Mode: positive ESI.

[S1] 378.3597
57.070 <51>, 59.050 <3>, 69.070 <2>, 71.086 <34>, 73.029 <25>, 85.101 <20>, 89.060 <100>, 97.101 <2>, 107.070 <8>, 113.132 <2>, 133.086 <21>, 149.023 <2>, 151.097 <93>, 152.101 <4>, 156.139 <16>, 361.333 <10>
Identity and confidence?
[M+NH4]+ of C21H44O4; probably 2-[2-(2-pentadecoxyethoxy)ethoxy]ethanol, CCCCCCCCCCCCCCCOCCOCCOCCO or a near isomer. Likely class: Organooxygen compounds. Retention time: 5.8 min.
Peak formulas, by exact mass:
  57.070 C4H9+
  71.086 C5H11+
  73.029 C3H5O2+
  85.101 C6H13+
  107.070 C4H11O3+
  151.097 C6H15O4+
  156.139 C9H18NO+
  361.333 C21H45O4+ (NH3 lost)
Possible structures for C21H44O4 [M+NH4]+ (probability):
  2-[2-(2-pentadecoxyethoxy)ethoxy]ethanol, CCCCCCCCCCCCCCCOCCOCCOCCO: 70%
  something else: 30%

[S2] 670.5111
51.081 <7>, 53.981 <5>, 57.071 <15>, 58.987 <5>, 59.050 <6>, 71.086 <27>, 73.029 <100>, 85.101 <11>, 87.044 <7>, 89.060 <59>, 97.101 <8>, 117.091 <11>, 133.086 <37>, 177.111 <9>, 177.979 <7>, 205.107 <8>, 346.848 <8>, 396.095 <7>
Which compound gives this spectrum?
C34H72NO11+; most likely C34H68O11 as [M+NH4]+. No structure assigned. Retention time: 5.8 min.
Peak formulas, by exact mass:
  57.071 C4H9+
  59.050 C3H7O+
  71.086 C5H11+
  73.029 C3H5O2+
  85.101 C6H13+
  87.044 C4H7O2+
  89.060 C4H9O2+
  97.101 C7H13+
  117.091 C6H13O2+
  133.086 C6H13O3+
  177.111 C8H17O4+
  205.107 C9H17O5+

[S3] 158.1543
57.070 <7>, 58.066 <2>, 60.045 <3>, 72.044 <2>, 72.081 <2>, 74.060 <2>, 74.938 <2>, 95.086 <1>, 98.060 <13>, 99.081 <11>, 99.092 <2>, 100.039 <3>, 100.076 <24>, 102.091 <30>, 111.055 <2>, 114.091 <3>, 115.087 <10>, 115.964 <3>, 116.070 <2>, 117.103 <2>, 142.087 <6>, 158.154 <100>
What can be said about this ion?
C9H20NO+; most likely C9H19NO as [M+H]+. No structure assigned. Retention time: 5.9 min.
Peak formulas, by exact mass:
  57.070 C4H9+
  58.066 C3H8N+
  60.045 C2H6NO+ (C7H14 lost)
  72.044 C3H6NO+ (C6H14 lost)
  72.081 C4H10N+ (C5H10O lost)
  74.060 C3H8NO+ (C6H12 lost)
  95.086 C7H11+ (C2H9NO lost)
  99.081 C6H11O+ (C3H9N lost)
  100.076 C5H10NO+ (C4H10 lost)
  102.091 C5H12NO+ (C4H8 lost)
  114.091 C6H12NO+ (C3H8 lost)
  158.154 C9H20NO+ (precursor)
Possible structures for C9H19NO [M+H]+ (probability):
  N,N-dibutylformamide, CCCCN(C=O)CCCC: 8%
  N-heptylacetamide, CCCCCCCNC(C)=O: 5%
  3-methyl-N-propylpentanamide, CCCNC(=O)CC(C)CC: 5%
  something else: 82%

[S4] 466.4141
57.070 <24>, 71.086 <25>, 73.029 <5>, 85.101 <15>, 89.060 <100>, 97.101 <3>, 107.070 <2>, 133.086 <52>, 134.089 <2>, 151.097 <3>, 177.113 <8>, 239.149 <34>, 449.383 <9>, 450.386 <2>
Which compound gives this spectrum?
Tentatively CCCCCCCCCCCCCCCOCCOCCOCCOCCOCCO or a related isomer (C25H52O6, [M+NH4]+). Retention time: 5.8 min.
Peak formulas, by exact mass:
  57.070 C4H9+
  71.086 C5H11+
  73.029 C3H5O2+
  85.101 C6H13+
  239.149 C10H23O6+
  449.383 C25H53O6+ (NH3 lost)
Possible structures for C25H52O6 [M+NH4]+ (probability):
  CCCCCCCCCCCCCCCOCCOCCOCCOCCOCCO: 58%
  something else: 42%

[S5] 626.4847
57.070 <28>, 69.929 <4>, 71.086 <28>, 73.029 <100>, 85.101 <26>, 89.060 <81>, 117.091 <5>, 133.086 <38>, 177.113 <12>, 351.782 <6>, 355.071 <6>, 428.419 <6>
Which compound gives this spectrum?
Best ion formula, uncertain: C32H68NO10+. Retention time: 5.8 min.
Peak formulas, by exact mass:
  57.070 C4H9+
  71.086 C5H11+
  73.029 C3H5O2+
  85.101 C6H13+
  89.060 C4H9O2+
  117.091 C6H13O2+
  133.086 C6H13O3+
  177.113 C8H17O4+
Possible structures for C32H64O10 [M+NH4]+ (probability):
  CCCCCCCCCCCCCCCC(=O)OCCOCCOCCOCCOCCOCCOCCOCCO: 8%
  CCCCCCCCCCCCCOCCOCCOCCOCCOCCOCCOCCOCCC(=O)OCC: 5%
  something else: 87%

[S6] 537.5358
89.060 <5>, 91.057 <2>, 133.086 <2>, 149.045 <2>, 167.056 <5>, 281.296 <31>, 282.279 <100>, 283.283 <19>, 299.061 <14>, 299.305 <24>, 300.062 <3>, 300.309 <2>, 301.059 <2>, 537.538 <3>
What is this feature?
[M+H]+ of C34H68N2O2; probably N-[2-(hexadecanoylamino)ethyl]hexadecanamide, CCCCCCCCCCCCCCCC(=O)NCCNC(=O)CCCCCCCCCCCCCCC or a near isomer. Likely class: Fatty Acyls. Retention time: 5.8 min.
Peak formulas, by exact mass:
  281.296 C18H37N2+
  282.279 C18H36NO+
  299.305 C18H39N2O+
  537.538 C34H69N2O2+ (precursor)
Possible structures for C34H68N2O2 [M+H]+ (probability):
  N-[2-(hexadecanoylamino)ethyl]hexadecanamide, CCCCCCCCCCCCCCCC(=O)NCCNC(=O)CCCCCCCCCCCCCCC: 72%
  2-hexyl-N-[2-(2-hexyldecanoylamino)ethyl]decanamide, CCCCCCCCC(CCCCCC)C(=O)NCCNC(=O)C(CCCCCC)CCCCCCCC: 4%
  something else: 24%

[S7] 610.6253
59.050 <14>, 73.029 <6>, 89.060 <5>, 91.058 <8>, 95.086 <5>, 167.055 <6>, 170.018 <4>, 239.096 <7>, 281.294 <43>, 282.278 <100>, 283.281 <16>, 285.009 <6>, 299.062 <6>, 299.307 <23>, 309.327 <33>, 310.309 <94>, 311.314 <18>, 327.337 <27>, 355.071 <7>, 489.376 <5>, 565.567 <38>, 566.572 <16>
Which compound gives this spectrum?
Neutral losses: C2H7N to 565.567. Fragments with one fitting formula: 73.029 C3H5O2+, 59.050 C3H7O+. Formula: undetermined. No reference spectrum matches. Retention time: 5.7 min.

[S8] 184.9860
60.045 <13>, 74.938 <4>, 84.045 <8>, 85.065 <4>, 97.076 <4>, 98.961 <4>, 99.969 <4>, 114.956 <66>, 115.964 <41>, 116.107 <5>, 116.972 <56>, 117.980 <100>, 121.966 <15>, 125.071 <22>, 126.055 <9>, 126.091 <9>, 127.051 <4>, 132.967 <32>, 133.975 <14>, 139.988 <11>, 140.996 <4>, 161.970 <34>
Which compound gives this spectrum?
Likely inorganic or metal-containing ion. Retention time: 5.9 min.

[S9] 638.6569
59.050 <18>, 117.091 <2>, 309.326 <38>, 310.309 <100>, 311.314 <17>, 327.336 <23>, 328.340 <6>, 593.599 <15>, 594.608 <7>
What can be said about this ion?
Neutral losses: C2H7N to 593.599. Fragments with one fitting formula: 59.050 C3H7O+. Candidate ion formulas, none certain: C40H84N3O2+ (score 0.11, explains 73%). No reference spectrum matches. Retention time: 5.8 min.

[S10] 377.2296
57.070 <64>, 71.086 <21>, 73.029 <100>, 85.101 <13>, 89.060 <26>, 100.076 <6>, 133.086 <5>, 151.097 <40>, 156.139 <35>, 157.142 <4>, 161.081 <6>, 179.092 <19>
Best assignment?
Fragments with one fitting formula: 89.060 C4H9O2+, 85.101 C6H13+, 73.029 C3H5O2+, 71.086 C5H11+, 57.070 C4H9+. Candidate ion formulas, none certain: C17H33N2O7+ (score 0.34, explains 92%). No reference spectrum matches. Retention time: 5.7 min.

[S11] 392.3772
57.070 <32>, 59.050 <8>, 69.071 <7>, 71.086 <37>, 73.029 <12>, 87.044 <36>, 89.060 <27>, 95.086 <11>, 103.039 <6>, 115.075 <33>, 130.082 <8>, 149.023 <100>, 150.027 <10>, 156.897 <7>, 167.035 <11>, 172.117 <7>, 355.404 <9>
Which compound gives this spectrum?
Fragments with one fitting formula: 103.039 C4H7O3+, 95.086 C7H11+, 89.060 C4H9O2+, 87.044 C4H7O2+, 73.029 C3H5O2+, 71.086 C5H11+, 69.071 C5H9+, 59.050 C3H7O+, 57.070 C4H9+. Formula: undetermined. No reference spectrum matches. Retention time: 5.7 min.

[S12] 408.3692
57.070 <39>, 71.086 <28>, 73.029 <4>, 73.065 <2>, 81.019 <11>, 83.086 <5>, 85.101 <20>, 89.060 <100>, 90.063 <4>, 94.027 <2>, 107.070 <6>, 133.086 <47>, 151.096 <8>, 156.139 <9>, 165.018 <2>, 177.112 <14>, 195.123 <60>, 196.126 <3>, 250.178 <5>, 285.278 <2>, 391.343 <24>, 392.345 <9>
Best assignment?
Tentatively 2-[2-[2-(2-tetradecoxyethoxy)ethoxy]ethoxy]ethanol, CCCCCCCCCCCCCCOCCOCCOCCOCCO or a related isomer (C22H46O5, [M+NH4]+). Retention time: 5.7 min.
Peak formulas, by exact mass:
  57.070 C4H9+
  71.086 C5H11+
  73.029 C3H5O2+
  81.019 CH5O4+
  83.086 C6H11+
  85.101 C6H13+
  107.070 C4H11O3+
  151.096 C6H15O4+
  156.139 C9H18NO+
  195.123 C8H19O5+
  391.343 C22H47O5+ (NH3 lost)
Possible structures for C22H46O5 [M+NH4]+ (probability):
  2-[2-[2-(2-tetradecoxyethoxy)ethoxy]ethoxy]ethanol, CCCCCCCCCCCCCCOCCOCCOCCOCCO: 69%
  something else: 31%

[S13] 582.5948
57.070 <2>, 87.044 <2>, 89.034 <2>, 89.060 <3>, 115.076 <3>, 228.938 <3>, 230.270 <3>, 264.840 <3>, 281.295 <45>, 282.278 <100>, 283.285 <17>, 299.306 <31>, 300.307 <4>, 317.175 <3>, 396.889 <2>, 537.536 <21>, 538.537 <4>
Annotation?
Best ion formula, uncertain: C36H76N3O2+. Retention time: 5.8 min.
Peak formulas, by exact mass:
  281.295 C18H37N2+
  282.278 C18H36NO+
  299.306 C18H39N2O+
  537.536 C34H69N2O2+ (C2H7N lost)
Possible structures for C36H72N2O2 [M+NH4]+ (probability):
  N-[2-(hexadecanoylamino)ethyl]octadecanamide, CCCCCCCCCCCCCCCCCC(=O)NCCNC(=O)CCCCCCCCCCCCCCC: 16%
  something else: 84%

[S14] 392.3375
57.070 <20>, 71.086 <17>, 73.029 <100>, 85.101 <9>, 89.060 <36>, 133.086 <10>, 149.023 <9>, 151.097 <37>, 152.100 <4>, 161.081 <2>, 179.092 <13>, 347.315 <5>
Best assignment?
C21H46NO5+; most likely C21H42O5 as [M+NH4]+. No structure assigned. Retention time: 5.8 min.
Peak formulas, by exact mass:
  57.070 C4H9+
  71.086 C5H11+
  73.029 C3H5O2+
  85.101 C6H13+
  151.097 C6H15O4+
  179.092 C7H15O5+
  347.315 C20H43O4+ (CH3NO lost)
Possible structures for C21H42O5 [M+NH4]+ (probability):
  CCCCCCCCCCCCCCOCCOCCOCCOC=O (in silico): 17%
  something else: 83%

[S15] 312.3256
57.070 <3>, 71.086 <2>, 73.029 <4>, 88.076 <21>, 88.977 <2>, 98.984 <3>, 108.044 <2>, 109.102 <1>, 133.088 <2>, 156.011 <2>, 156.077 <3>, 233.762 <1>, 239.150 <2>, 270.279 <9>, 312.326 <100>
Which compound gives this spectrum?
Best ion formula, uncertain: C20H42NO+. This scan alone may not settle the call. Retention time: 5.9 min.
Peak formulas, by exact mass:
  57.070 C4H9+
  71.086 C5H11+
  88.076 C4H10NO+
  109.102 C8H13+
  270.279 C17H36NO+ (C3H6 lost)
  312.326 C20H42NO+ (precursor)
Possible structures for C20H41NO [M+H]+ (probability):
  4-hexadecylmorpholine, CCCCCCCCCCCCCCCCN1CCOCC1: 10%
  Icosanamide, CCCCCCCCCCCCCCCCCCCC(N)=O: 3%
  something else: 87%

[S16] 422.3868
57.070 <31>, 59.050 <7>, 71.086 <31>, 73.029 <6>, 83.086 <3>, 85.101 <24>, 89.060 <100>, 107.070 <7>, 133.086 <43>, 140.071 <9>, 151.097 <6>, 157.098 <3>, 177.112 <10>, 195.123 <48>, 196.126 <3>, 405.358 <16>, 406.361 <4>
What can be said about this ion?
Best ion formula, uncertain: C23H52NO5+. This scan alone may not settle the call. Retention time: 5.8 min.
Peak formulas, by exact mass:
  57.070 C4H9+
  59.050 C3H7O+
  71.086 C5H11+
  73.029 C3H5O2+
  85.101 C6H13+
  107.070 C4H11O3+
  151.097 C6H15O4+
  195.123 C8H19O5+
  405.358 C23H49O5+ (NH3 lost)
Possible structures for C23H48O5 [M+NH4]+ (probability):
  2-[2-[2-(2-pentadecoxyethoxy)ethoxy]ethoxy]ethanol, CCCCCCCCCCCCCCCOCCOCCOCCOCCO: 30%
  something else: 70%

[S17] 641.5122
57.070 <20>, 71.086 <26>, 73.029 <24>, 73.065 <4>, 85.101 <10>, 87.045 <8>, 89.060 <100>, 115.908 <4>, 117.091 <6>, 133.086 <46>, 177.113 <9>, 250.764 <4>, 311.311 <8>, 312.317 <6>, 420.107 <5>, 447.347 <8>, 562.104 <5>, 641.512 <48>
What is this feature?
Fragments with one fitting formula: 89.060 C4H9O2+, 87.045 C4H7O2+, 85.101 C6H13+, 73.029 C3H5O2+, 71.086 C5H11+, 57.070 C4H9+. Formula: undetermined. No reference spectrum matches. Retention time: 5.8 min.

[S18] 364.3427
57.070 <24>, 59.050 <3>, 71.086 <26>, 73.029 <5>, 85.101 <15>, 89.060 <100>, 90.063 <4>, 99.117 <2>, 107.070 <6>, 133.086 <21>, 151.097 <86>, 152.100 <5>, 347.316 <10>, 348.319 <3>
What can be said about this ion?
Tentatively 2-[2-(2-tetradecoxyethoxy)ethoxy]ethanol, CCCCCCCCCCCCCCOCCOCCOCCO or a related isomer (C20H42O4, [M+NH4]+). Likely class: Organooxygen compounds. Retention time: 5.7 min.
Peak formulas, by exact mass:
  57.070 C4H9+
  71.086 C5H11+
  73.029 C3H5O2+
  85.101 C6H13+
  107.070 C4H11O3+
  151.097 C6H15O4+
  347.316 C20H43O4+ (NH3 lost)
Possible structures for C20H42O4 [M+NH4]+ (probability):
  2-[2-(2-tetradecoxyethoxy)ethoxy]ethanol, CCCCCCCCCCCCCCOCCOCCOCCO: 59%
  something else: 41%

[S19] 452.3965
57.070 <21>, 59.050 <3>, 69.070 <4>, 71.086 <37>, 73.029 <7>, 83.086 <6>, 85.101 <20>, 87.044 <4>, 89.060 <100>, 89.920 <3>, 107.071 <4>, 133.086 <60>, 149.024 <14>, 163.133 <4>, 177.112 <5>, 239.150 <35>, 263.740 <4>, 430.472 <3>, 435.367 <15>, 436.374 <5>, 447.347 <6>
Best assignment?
C24H54NO6+; most likely C24H50O6 as [M+NH4]+. No structure assigned. Likely class: Organooxygen compounds. This scan alone may not settle the call. Retention time: 5.7 min.
Peak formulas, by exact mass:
  57.070 C4H9+
  71.086 C5H11+
  73.029 C3H5O2+
  83.086 C6H11+
  85.101 C6H13+
  87.044 C4H7O2+
  163.133 C8H19O3+
  239.150 C10H23O6+
  435.367 C24H51O6+ (NH3 lost)
Possible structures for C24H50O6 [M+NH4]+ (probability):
  CCCCCCCCCCCCCCOCCOCCOCCOCCOCCO: 49%
  something else: 51%

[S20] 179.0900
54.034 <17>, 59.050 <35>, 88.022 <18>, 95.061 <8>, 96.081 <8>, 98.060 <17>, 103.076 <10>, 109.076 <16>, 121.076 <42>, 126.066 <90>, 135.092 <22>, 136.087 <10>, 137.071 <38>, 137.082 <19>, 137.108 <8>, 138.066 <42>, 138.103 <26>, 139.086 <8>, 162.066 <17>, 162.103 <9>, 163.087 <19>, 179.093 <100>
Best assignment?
Fragments with one fitting formula: 109.076 C6H9N2+, 95.061 C5H7N2+, 59.050 C3H7O+, 54.034 C3H4N+. Formula: undetermined. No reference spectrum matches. Retention time: 5.9 min.

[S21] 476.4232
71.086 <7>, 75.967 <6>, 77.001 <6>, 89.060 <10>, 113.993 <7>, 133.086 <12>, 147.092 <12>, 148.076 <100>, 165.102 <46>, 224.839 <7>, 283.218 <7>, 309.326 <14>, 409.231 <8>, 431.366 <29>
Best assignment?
C29H54N3O2+; most likely C29H50N2O2 as [M+NH4]+. No structure assigned. Retention time: 5.9 min.
Peak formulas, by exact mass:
  71.086 C5H11+
  147.092 C9H11N2+
  148.076 C9H10NO+
  165.102 C9H13N2O+
  309.326 C20H41N2+
  431.366 C27H47N2O2+ (C2H7N lost)
Possible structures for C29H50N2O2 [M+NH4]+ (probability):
  CCCCCCCCCCCCCCCCCCCC(=O)NCCNC(=O)c1ccccc1 (in silico): 22%
  something else: 78%

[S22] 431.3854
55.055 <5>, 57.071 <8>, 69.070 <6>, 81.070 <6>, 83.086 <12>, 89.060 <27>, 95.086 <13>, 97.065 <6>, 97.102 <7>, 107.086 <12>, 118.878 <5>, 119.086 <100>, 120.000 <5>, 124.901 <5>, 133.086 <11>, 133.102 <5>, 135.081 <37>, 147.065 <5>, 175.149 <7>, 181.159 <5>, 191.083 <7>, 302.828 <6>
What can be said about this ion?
Fragments with one fitting formula: 135.081 C9H11O+, 133.102 C10H13+, 119.086 C9H11+, 107.086 C8H11+, 97.102 C7H13+, 97.065 C6H9O+, 95.086 C7H11+, 89.060 C4H9O2+, 83.086 C6H11+, 81.070 C6H9+, 69.070 C5H9+, 57.071 C4H9+. Formula: undetermined. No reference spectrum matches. Retention time: 5.7 min.

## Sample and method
Instrument: Q Exactive
Study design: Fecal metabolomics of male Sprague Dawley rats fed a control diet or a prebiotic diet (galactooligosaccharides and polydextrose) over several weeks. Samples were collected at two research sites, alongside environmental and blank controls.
Run type: medium control
Material: food
Dataset: ONR RatStudy
